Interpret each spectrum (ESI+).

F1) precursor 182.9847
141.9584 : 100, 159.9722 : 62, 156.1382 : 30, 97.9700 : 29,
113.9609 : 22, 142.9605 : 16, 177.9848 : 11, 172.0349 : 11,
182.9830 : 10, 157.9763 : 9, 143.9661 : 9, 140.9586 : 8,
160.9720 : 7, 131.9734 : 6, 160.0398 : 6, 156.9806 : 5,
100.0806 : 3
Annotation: Likely inorganic or metal-containing ion. tR 3.1 min.

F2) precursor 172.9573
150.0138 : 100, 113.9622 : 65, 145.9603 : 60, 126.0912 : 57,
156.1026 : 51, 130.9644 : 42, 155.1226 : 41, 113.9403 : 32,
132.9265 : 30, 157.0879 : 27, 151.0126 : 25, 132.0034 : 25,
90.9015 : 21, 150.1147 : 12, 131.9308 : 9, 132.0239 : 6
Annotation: Likely inorganic or metal-containing ion. A better scan would help confirm this. tR 3.1 min.

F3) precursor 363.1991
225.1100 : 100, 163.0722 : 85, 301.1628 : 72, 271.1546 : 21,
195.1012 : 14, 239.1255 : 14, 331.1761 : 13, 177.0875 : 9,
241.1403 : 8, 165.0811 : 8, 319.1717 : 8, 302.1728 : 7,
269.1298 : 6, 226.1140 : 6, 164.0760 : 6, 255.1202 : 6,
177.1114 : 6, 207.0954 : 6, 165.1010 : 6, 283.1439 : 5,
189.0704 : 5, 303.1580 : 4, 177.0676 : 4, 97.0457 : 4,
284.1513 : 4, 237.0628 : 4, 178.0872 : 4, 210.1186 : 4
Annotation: Ion C13H27N6O6+, likely [M+H]+ of C13H26N6O6; structure open. tR 3.2 min.
Chance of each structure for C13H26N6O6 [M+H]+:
- 0.51 COCN(CO)c1nc(N(CO)COC)nc(N(COC)COC)n1
- 0.08 COCN(COC)c1nc(N(CO)CO)nc(N(COC)COC)n1
- 0.41 something else
Fragment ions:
- m/z 319.1717 C11H23N6O5+
- m/z 301.1628 C11H21N6O4+
- m/z 239.1255 C11H17N3O3+•
- m/z 225.1100 C10H15N3O3+•
- m/z 177.1114 C8H17O4+

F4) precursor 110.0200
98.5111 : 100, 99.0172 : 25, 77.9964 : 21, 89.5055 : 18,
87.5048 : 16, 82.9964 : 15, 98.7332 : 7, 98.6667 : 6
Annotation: Reads as magnesium adduct ion (MgC2H7O2Na+). A better scan would help confirm this. tR 3.2 min.

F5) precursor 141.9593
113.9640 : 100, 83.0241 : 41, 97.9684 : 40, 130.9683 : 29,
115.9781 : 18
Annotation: Precursor loses CO to 113.9640, CO2 to 97.9684. Formula: undetermined. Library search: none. tR 3.2 min.

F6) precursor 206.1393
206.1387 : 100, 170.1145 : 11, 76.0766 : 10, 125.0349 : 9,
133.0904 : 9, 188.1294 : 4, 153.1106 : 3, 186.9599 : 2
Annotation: The ion is C9H20NO4+. tR 3.2 min.

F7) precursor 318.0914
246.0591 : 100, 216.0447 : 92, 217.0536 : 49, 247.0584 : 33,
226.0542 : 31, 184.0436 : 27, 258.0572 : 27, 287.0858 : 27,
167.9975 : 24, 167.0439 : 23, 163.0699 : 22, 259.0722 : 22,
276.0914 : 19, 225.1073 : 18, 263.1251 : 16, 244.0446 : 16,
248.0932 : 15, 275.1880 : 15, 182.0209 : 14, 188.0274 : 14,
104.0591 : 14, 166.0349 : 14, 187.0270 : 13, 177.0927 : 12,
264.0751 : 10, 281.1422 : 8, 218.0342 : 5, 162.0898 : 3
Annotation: Tentative formulas, best first: C15H16N3O3S+ (score 0.64, explains 63%). If right, neutral C15H15N3O3S, [M+H]+. Under C15H16N3O3S+: fragments: 264.0751 C15H10N3O2+, 258.0572 C14H12NO2S+, 246.0591 C13H12NO2S+, 226.0542 C10H12NO3S+, 188.0274 C9H6N3S+, 184.0436 C8H10NO2S+, 167.0439 C7H7N2O3+. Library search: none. tR 3.3 min.

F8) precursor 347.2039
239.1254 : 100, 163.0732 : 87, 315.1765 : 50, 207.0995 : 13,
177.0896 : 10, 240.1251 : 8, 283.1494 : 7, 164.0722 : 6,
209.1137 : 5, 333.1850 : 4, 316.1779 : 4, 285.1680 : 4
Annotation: Tentatively COCNc1nc(N(COC)COC)nc(N(COC)COC)n1 (C13H26N6O5, [M+H]+). tR 3.4 min.
Chance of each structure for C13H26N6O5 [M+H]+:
- 0.68 COCNc1nc(N(COC)COC)nc(N(COC)COC)n1
- 0.32 something else
Fragment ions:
- m/z 315.1765 C12H23N6O4+
- m/z 283.1494 C11H19N6O3+
- m/z 239.1254 C11H17N3O3+•
- m/z 209.1137 C7H17N2O5+
- m/z 207.0995 C10H13N3O2+•
- m/z 163.0732 C6H7N6+

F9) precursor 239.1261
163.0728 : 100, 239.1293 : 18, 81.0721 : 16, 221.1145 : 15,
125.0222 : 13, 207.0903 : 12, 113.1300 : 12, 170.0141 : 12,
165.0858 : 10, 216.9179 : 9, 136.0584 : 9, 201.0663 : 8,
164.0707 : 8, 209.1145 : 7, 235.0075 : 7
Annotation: Best ion formula, uncertain: C11H20NaO4+. A better scan would help confirm this. tR 3.4 min.
Fragment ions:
- m/z 221.1145 C11H18NaO3+
- m/z 209.1145 C10H18NaO3+
- m/z 163.0728 C8H12NaO2+

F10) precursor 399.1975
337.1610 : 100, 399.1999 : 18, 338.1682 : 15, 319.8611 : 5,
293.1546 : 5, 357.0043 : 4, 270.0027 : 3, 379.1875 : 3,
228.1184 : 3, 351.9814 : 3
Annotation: The ion is C14H28N6NaO6+. This ion alone may not settle the call. tR 3.5 min.

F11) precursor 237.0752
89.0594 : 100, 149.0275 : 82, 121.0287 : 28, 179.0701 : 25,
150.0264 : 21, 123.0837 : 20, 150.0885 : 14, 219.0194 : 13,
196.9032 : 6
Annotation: Ion C12H13O5+, likely [M+H]+ of C12H12O5; structure open. A better scan would help confirm this. tR 3.5 min.
Fragment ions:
- m/z 179.0701 C10H11O3+
- m/z 121.0287 C7H5O2+
- m/z 89.0594 C4H9O2+

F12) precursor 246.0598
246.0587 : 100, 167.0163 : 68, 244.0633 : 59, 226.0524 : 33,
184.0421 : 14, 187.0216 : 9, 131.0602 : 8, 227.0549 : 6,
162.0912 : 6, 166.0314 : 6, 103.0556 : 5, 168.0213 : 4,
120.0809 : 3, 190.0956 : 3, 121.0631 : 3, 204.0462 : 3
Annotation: [M+H]+ of C10H12FNO3S, probably 4-(2-acetamidoethyl)benzenesulfonyl fluoride, CC(=O)NCCc1ccc(S(=O)(=O)F)cc1. tR 3.5 min.
Chance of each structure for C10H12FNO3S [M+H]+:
- 0.72 4-(2-acetamidoethyl)benzenesulfonyl fluoride, CC(=O)NCCc1ccc(S(=O)(=O)F)cc1
- 0.28 something else
Fragment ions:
- m/z 246.0587 C10H13FNO3S+ (precursor)
- m/z 226.0524 C10H12NO3S+
- m/z 187.0216 C8H8FO2S+ (*CCc1ccc(S(=O)(=O)F)cc1)
- m/z 184.0421 C8H10NO2S+
- m/z 166.0314 C8H8NOS+
- m/z 103.0556 C5H8FO+

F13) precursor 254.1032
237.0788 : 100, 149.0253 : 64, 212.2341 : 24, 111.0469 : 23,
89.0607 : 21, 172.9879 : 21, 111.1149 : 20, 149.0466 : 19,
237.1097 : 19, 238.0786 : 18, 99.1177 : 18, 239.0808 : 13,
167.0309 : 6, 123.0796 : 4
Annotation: Best ion formula, uncertain: C12H16NO5+. A better scan would help confirm this. tR 3.5 min.

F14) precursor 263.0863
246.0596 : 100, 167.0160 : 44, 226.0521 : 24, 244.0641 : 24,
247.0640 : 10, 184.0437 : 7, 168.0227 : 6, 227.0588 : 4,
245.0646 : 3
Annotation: [M+NH4]+ of C10H12FNO3S, probably 4-(2-acetamidoethyl)benzenesulfonyl fluoride, CC(=O)NCCc1ccc(S(=O)(=O)F)cc1. tR 3.5 min.
Chance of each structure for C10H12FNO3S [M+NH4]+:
- 0.74 4-(2-acetamidoethyl)benzenesulfonyl fluoride, CC(=O)NCCc1ccc(S(=O)(=O)F)cc1
- 0.26 something else
Fragment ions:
- m/z 246.0596 C10H13FNO3S+

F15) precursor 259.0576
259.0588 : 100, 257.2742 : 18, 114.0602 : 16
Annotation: Best ion formula, uncertain: C12H12NaO5+. This ion alone may not settle the call. tR 3.5 min.

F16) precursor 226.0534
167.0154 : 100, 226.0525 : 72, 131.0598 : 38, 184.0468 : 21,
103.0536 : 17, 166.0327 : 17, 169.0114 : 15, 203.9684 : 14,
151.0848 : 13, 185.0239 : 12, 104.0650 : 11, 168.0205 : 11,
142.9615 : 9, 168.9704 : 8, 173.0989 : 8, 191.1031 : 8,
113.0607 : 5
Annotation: Best ion formula, uncertain: C10H12NO3S+. A better scan would help confirm this. tR 3.6 min.

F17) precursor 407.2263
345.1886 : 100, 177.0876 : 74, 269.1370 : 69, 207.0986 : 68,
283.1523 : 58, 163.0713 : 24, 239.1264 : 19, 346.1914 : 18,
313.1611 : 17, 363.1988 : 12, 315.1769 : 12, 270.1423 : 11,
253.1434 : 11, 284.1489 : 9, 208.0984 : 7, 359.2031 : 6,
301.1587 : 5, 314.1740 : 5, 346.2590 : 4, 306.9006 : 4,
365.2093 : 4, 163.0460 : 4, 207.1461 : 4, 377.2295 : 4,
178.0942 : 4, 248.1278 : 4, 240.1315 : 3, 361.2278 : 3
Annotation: Best ion formula, uncertain: C15H31N6O7+. tR 3.6 min.
Chance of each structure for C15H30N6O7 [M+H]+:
- 0.26 COCOCN(COC)c1nc(N(CO)COC)nc(N(COC)COC)n1
- 0.74 something else
Fragment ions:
- m/z 363.1988 C13H27N6O6+
- m/z 359.2031 C14H27N6O5+
- m/z 345.1886 C13H25N6O5+
- m/z 315.1769 C12H23N6O4+
- m/z 313.1611 C12H21N6O4+
- m/z 283.1523 C13H21N3O4+•
- m/z 163.0713 C5H11N2O4+

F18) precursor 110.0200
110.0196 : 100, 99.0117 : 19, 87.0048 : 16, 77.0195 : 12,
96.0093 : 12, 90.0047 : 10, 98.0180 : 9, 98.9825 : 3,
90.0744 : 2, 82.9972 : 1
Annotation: Reads as magnesium adduct ion (MgC2H7O2Na+). A better scan would help confirm this. tR 3.7 min.

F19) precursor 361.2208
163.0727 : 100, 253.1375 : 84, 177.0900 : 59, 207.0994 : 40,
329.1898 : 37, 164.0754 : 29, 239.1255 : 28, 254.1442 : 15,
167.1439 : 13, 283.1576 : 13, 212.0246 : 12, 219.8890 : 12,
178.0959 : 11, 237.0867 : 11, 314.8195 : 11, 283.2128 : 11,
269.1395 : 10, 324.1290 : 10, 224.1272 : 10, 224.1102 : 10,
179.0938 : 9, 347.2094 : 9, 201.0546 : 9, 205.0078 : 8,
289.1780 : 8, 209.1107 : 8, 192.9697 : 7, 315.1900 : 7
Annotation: Ion C14H29N6O5+, likely [M+H]+ of C14H28N6O5; structure open. Likely class: Organonitrogen compounds. tR 3.7 min.
Fragment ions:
- m/z 289.1780 C14H21N6O+
- m/z 254.1442 C7H20N5O5+
- m/z 239.1255 C11H17N3O3+•
- m/z 163.0727 C6H7N6+

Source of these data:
Organism: Homo sapiens
Acquired on: maXis
Dentition stage: Mixed
Clinical group: severe dental caries
Material: saliva
Method: C18 reverse phase, ESI positive, maXis
Extract: methanol-water (4:1)
Dataset: Children Saliva
